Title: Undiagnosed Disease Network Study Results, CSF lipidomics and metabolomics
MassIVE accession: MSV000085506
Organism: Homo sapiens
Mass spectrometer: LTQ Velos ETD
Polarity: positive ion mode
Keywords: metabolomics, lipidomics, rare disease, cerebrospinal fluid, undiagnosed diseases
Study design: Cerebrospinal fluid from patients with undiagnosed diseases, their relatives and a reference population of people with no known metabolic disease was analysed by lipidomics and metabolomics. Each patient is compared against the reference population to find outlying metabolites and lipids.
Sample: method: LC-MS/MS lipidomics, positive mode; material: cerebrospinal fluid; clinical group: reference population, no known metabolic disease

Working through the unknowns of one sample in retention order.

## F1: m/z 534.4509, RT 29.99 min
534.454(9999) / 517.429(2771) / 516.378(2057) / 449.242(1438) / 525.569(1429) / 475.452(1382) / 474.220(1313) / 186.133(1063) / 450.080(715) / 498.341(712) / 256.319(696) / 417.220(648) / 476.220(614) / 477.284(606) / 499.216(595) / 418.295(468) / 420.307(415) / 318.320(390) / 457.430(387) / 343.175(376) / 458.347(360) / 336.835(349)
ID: Best ion formula, uncertain: C33H60NO4+. A better scan would help confirm this.

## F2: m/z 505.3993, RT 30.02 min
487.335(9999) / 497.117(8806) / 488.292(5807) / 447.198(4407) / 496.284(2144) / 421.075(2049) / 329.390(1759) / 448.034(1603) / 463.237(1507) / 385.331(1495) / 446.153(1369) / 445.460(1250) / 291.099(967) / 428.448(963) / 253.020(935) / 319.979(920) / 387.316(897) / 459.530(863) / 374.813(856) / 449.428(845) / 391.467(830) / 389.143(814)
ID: Best ion formula, uncertain: C30H53N2O4+. A better scan would help confirm this. Much of the strong signal is not assigned to this ion.

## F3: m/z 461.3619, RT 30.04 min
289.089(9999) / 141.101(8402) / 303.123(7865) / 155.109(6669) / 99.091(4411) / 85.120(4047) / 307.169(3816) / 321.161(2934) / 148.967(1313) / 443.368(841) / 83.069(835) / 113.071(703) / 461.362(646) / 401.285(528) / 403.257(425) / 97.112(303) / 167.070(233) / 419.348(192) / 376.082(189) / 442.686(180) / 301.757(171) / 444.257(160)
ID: Small ions: 113.071 C5H9N2O+, 99.091 C5H11N2+.

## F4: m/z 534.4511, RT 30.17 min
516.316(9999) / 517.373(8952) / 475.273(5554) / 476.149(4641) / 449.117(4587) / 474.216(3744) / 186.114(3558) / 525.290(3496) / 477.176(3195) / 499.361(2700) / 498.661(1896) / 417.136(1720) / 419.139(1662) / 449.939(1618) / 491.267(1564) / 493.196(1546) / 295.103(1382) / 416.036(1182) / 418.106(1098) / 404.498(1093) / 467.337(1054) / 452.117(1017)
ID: Best ion formula, uncertain: C33H60NO4+. A better scan would help confirm this. Much of the strong signal is not assigned to this ion.

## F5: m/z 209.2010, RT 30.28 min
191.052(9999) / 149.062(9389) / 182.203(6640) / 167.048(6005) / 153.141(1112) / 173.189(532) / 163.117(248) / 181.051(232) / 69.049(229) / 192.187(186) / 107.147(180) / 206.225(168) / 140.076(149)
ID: Reads as siloxane background ion. A better scan would help confirm this. Confidence 0.93.

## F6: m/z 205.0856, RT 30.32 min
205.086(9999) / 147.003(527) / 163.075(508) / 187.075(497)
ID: Best ion formula, uncertain: C12H13O3+. Confidence 0.71.
Peak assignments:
- 163.075 C10H11O2+ (loss of C2H2O)
- 187.075 C12H11O2+ (loss of H2O)
- 205.086 C12H13O3+ (precursor)

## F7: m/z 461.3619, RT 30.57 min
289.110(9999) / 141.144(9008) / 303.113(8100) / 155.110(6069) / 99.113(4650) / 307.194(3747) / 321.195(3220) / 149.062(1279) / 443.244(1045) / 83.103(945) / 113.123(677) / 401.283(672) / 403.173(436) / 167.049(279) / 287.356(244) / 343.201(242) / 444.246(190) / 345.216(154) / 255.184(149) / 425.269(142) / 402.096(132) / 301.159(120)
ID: Best ion formula, uncertain: C29H49O4+. Another ion of the same compound would help confirm this. Much of the strong signal is not assigned to this ion.

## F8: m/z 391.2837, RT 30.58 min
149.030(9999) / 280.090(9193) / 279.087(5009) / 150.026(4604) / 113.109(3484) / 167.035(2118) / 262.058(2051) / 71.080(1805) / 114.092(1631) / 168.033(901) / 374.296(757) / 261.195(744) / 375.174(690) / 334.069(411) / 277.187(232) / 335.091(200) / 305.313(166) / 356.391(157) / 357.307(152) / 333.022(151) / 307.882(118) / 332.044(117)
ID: Best ion formula, uncertain: C24H39O4+. Much of the strong signal is not assigned to this ion.
